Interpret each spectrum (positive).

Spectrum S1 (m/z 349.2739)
Strong, over 25% at m/z 179.1429 [C12H19O+]	349.2735 [C22H37O3+ precursor].
Weak, up to 25% at m/z 55.0547 [C4H7+]	67.0545 [C5H7+]	69.0701 [C5H9+]	81.0700 [C6H9+]	83.0856 [C6H11+]	93.0698 [C7H9+]	95.0855 [C7H11+]	107.0855 [C8H11+]	109.0649 [C7H9O+]	109.1010 [C8H13+]	119.0857 [C9H11+]	121.1011 [C9H13+]	123.0803 [C8H11O+]	151.1118 [C10H15O+]	293.2108 [C18H29O3+ (loss of C4H8)]	331.2629 [C22H35O2+ (loss of H2O)].
What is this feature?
Tentatively 12,15-Epoxy-13,14-dimethyleicosa-10,12,14-trienoic acid, CCCCCc1oc(C=CCCCCCCCCC(=O)O)c(C)c1C or a related isomer (C22H36O3, [M+H]+). Likely class: Fatty Acyls. RT = 297 s.
Ranked candidates for C22H36O3 [M+H]+: 12,15-Epoxy-13,14-dimethyleicosa-10,12,14-trienoic acid, CCCCCc1oc(C=CCCCCCCCCC(=O)O)c(C)c1C 54%; none of these 46%

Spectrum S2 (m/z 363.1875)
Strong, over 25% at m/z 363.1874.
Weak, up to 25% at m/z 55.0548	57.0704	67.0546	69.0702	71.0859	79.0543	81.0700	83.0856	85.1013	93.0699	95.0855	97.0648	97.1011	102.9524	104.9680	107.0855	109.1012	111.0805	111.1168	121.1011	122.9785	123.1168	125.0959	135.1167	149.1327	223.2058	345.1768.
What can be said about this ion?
Neutral losses: H2O to 345.1768. Small ions: 149.1327 C11H17+, 135.1167 C10H15+, 123.1168 C9H15+, 121.1011 C9H13+, 111.1168 C8H15+, 111.0805 C7H11O+, 109.1012 C8H13+, 107.0855 C8H11+, 97.1011 C7H13+, 97.0648 C6H9O+, 95.0855 C7H11+, 93.0699 C7H9+, 85.1013 C6H13+, 83.0856 C6H11+, 81.0700 C6H9+, 79.0543 C6H7+, 71.0859 C5H11+, 69.0702 C5H9+, 67.0546 C5H7+, 57.0704 C4H9+, 55.0548 C4H7+. RT = 290 s

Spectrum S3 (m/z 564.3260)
Strong, over 25% at m/z 104.1070 [C5H14NO+]	184.0733.
Weak, up to 25% at m/z 60.0813 [C3H10N+]	86.0965 [C5H12N+]	124.9996	546.3183 [C25H50NNaO8P+ (loss of H2O)].
Which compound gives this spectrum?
Tentative composition C25H52NNaO9P+. This ion alone may not settle the call. RT = 292 s

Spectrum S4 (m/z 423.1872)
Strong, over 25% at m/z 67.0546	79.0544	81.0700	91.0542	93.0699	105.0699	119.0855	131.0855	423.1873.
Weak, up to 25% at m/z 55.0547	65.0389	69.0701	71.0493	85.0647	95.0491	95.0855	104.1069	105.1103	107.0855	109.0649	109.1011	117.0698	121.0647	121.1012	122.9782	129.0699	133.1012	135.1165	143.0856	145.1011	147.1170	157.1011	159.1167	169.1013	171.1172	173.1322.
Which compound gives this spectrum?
Tentative formulas, best first: C19H27N4O7+, score 0.38. Small ions: 173.1322 C13H17+, 171.1172 C13H15+, 159.1167 C12H15+, 157.1011 C12H13+, 147.1170 C11H15+, 145.1011 C11H13+, 143.0856 C11H11+, 133.1012 C10H13+, 131.0855 C10H11+, 129.0699 C10H9+, 121.1012 C9H13+, 119.0855 C9H11+, 117.0698 C9H9+, 109.0649 C7H9O+, 107.0855 C8H11+, 105.0699 C8H9+, 104.1069 C5H14NO+, 95.0855 C7H11+, 95.0491 C6H7O+, 93.0699 C7H9+, 91.0542 C7H7+, 85.0647 C5H9O+, 81.0700 C6H9+, 79.0544 C6H7+, 71.0493 C4H7O+, 69.0701 C5H9+, 67.0546 C5H7+, 55.0547 C4H7+. RT = 305 s

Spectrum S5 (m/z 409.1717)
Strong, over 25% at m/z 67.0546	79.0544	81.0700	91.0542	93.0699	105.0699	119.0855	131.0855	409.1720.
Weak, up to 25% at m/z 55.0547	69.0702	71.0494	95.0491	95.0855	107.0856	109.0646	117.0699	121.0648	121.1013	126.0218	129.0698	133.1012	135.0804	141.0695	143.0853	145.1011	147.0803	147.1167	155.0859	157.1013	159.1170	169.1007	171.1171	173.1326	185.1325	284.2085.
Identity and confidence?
Tentative formulas, best first: C17H29O11+, score 0.45. Small ions: 173.1326 C13H17+, 171.1171 C13H15+, 159.1170 C12H15+, 157.1013 C12H13+, 147.1167 C11H15+, 145.1011 C11H13+, 143.0853 C11H11+, 135.0804 C9H11O+, 133.1012 C10H13+, 131.0855 C10H11+, 129.0698 C10H9+, 121.1013 C9H13+, 121.0648 C8H9O+, 119.0855 C9H11+, 117.0699 C9H9+, 109.0646 C7H9O+, 107.0856 C8H11+, 105.0699 C8H9+, 95.0855 C7H11+, 95.0491 C6H7O+, 93.0699 C7H9+, 91.0542 C7H7+, 81.0700 C6H9+, 79.0544 C6H7+, 71.0494 C4H7O+, 69.0702 C5H9+, 67.0546 C5H7+, 55.0547 C4H7+. RT = 292 s

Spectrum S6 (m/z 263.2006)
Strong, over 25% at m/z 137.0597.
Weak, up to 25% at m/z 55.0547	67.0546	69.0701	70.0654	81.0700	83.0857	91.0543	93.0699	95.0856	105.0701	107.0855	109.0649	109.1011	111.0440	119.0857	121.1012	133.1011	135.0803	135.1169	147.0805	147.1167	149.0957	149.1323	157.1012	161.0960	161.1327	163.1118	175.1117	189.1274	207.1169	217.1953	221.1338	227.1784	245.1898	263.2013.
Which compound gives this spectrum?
Neutral losses: H2O to 245.1898, CH2O2 to 217.1953. Small ions: 161.1327 C12H17+, 149.1323 C11H17+, 149.0957 C10H13O+, 147.1167 C11H15+, 135.1169 C10H15+, 135.0803 C9H11O+, 133.1011 C10H13+, 121.1012 C9H13+, 119.0857 C9H11+, 111.0440 C6H7O2+, 109.1011 C8H13+, 109.0649 C7H9O+, 107.0855 C8H11+, 105.0701 C8H9+, 95.0856 C7H11+, 93.0699 C7H9+, 91.0543 C7H7+, 81.0700 C6H9+, 70.0654 C4H8N+, 69.0701 C5H9+, 67.0546 C5H7+, 55.0547 C4H7+. RT = 296 s

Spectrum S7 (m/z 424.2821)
Strong, over 25% at m/z 104.1069 [C5H14NO+].
Weak, up to 25% at m/z 60.0812 [C3H10N+]	86.0965 [C5H12N+]	124.9997 [C2H6O4P+]	184.0732 [C5H15NO4P+]	424.2817 [C20H43NO6P+ precursor].
Identity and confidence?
Tentatively the lipid LPC O-12:1 (C20H42NO6P, [M+H]+). RT = 296 s

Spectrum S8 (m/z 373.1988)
Strong, over 25% at m/z 355.2632	373.1989 [C20H30NaO5+ precursor].
Weak, up to 25% at m/z 81.0686	93.0684	95.0840	101.0581	105.0683	107.0839	109.0996	119.0839	121.0994	131.0837	133.1011 [C10H13+]	135.1150	145.1011 [C11H13+]	147.1167 [C11H15+]	157.1011 [C12H13+]	159.1169 [C12H15+]	161.1323 [C12H17+]	171.1165 [C13H15+]	173.1325 [C13H17+]	183.1168 [C14H15+]	185.1323 [C14H17+]	187.1478 [C14H19+]	199.1481 [C15H19+]	211.1480 [C16H19+]	213.1639 [C16H21+]	225.1637 [C17H21+]	227.1436 [C16H19O+]	227.1789 [C17H23+]	231.1748 [C16H23O+]	245.1530 [C16H21O2+]	247.1693 [C16H23O2+]	259.1693 [C17H23O2+]	261.1850 [C17H25O2+]	337.2526.
Which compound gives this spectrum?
Likely formula C20H30O5 ([M+Na]+, ion C20H30NaO5+). RT = 295 s

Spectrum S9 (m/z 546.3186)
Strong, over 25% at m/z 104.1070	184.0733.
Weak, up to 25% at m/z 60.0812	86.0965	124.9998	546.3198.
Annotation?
Tentative formulas, best first: C27H49NO8P+, score 0.88. Top candidate: [M+H]+ of C27H48NO8P. Under C27H49NO8P+: fragments: 184.0733 C5H15NO4P+, 124.9998 C2H6O4P+, 104.1070 C5H14NO+, 86.0965 C5H12N+, 60.0812 C3H10N+. RT = 297 s

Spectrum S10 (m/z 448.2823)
Strong, over 25% at m/z 104.1069 [C5H14NO+].
Weak, up to 25% at m/z 60.0812 [C3H10N+]	86.0965 [C5H12N+]	124.9998 [C2H6O4P+]	184.0732 [C5H15NO4P+]	448.2822 [C22H43NO6P+ precursor].
Which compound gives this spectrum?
Tentative composition C22H43NO6P+. Likely class: Glycerophospholipids. RT = 296 s

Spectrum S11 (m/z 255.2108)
Strong, over 25% at m/z 255.2107 [C19H27+ precursor].
Weak, up to 25% at m/z 67.0546 [C5H7+]	81.0700 [C6H9+]	93.0700 [C7H9+]	95.0855 [C7H11+]	105.0697 [C8H9+]	107.0856 [C8H11+]	109.1012 [C8H13+]	117.0697 [C9H9+]	119.0856 [C9H11+]	121.1012 [C9H13+]	129.0696 [C10H9+]	131.0857 [C10H11+]	133.1016 [C10H13+]	141.0697 [C11H9+]	143.0860 [C11H11+]	145.1014 [C11H13+]	147.1169 [C11H15+]	157.1011 [C12H13+ (loss of C7H14)]	159.1168 [C12H15+ (loss of C7H12)]	161.1325 [C12H17+ (loss of C7H10)]	167.0858	171.1166 [C13H15+ (loss of C6H12)]	173.1323 [C13H17+ (loss of C6H10)]	181.1014	185.1322 [C14H17+ (loss of C5H10)]	193.1012	195.1167	195.1375	199.1482 [C15H19+ (loss of C4H8)]	209.1325	213.1637 [C16H21+ (loss of C3H6)]	219.1171	227.1798 [C17H23+ (loss of C2H4)]	237.1273	237.1642.
Identity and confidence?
Tentative composition C19H27+. RT = 292 s

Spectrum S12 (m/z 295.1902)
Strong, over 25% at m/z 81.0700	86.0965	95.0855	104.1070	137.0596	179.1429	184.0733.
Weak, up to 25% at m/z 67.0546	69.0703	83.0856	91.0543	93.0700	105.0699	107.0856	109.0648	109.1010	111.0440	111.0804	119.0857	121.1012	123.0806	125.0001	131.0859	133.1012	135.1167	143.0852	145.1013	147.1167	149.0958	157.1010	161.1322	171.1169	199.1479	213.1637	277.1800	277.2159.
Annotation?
Neutral losses: H2O to 277.1800. Small ions: 161.1322 C12H17+, 149.0958 C10H13O+, 147.1167 C11H15+, 145.1013 C11H13+, 135.1167 C10H15+, 133.1012 C10H13+, 131.0859 C10H11+, 123.0806 C8H11O+, 121.1012 C9H13+, 119.0857 C9H11+, 111.0804 C7H11O+, 111.0440 C6H7O2+, 109.1010 C8H13+, 109.0648 C7H9O+, 107.0856 C8H11+, 105.0699 C8H9+, 104.1070 C5H14NO+, 95.0855 C7H11+, 93.0700 C7H9+, 91.0543 C7H7+, 86.0965 C5H12N+, 83.0856 C6H11+, 81.0700 C6H9+, 69.0703 C5H9+, 67.0546 C5H7+. RT = 306 s

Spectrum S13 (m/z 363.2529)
Strong, over 25% at m/z 55.0548 [C4H7+]	57.0704 [C4H9+]	67.0544 [C5H7+]	69.0702 [C5H9+]	79.0545 [C6H7+]	81.0700 [C6H9+]	83.0856 [C6H11+]	93.0698 [C7H9+]	95.0855 [C7H11+]	97.1011 [C7H13+]	104.9680	105.0699 [C8H9+]	107.0854 [C8H11+]	109.1012 [C8H13+]	119.0853 [C9H11+]	121.1012 [C9H13+]	122.9784	131.0857 [C10H11+]	133.1012 [C10H13+]	135.1164 [C10H15+]	151.1117 [C10H15O+]	157.1011 [C12H13+]	171.1162 [C13H15+]	179.1434 [C12H19O+]	281.1918	299.2003 [C20H27O2+ (loss of C2H8O2)]	327.2327 [C22H31O2+ (loss of 2 H2O)]	345.1772	345.2407	363.2509 [C22H35O4+ precursor].
Weak, up to 25% at m/z 97.0647 [C6H9O+]	129.0699 [C10H9+]	143.0859 [C11H11+]	159.1167 [C12H15+]	169.1008 [C13H13+]	185.1317 [C14H17+].
Annotation?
Composition C22H35O4+; not identified further. RT = 308 s

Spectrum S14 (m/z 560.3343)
Strong, over 25% at m/z 104.1070 [C5H14NO+]	184.0733 [C5H15NO4P+].
Weak, up to 25% at m/z 60.0812 [C3H10N+]	86.0965 [C5H12N+]	124.9998 [C2H6O4P+]	560.3354 [C28H51NO8P+ precursor].
Annotation?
Likely formula C28H50NO8P ([M+H]+, ion C28H51NO8P+). Likely class: Glycerophospholipids. RT = 303 s

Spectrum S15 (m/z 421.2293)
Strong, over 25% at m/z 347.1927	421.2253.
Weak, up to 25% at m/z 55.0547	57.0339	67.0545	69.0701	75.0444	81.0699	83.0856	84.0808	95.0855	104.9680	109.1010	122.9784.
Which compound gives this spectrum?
Tentative formulas, best first: C17H33N4O8+, score 0.13. Small ions: 109.1010 C8H13+, 95.0855 C7H11+, 84.0808 C5H10N+, 81.0699 C6H9+, 75.0444 C3H7O2+, 69.0701 C5H9+, 67.0545 C5H7+, 57.0339 C3H5O+, 55.0547 C4H7+. RT = 293 s

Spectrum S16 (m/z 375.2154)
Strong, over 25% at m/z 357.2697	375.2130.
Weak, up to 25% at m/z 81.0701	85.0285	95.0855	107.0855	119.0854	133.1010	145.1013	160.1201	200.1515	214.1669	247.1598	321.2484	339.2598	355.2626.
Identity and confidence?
Tentative composition C22H31O5+. This scan alone may not settle the call. Much of the strong signal is not assigned to this ion. RT = 297 s

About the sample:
Source given for the study: environmental samples
Acquired on: Q Exactive
Study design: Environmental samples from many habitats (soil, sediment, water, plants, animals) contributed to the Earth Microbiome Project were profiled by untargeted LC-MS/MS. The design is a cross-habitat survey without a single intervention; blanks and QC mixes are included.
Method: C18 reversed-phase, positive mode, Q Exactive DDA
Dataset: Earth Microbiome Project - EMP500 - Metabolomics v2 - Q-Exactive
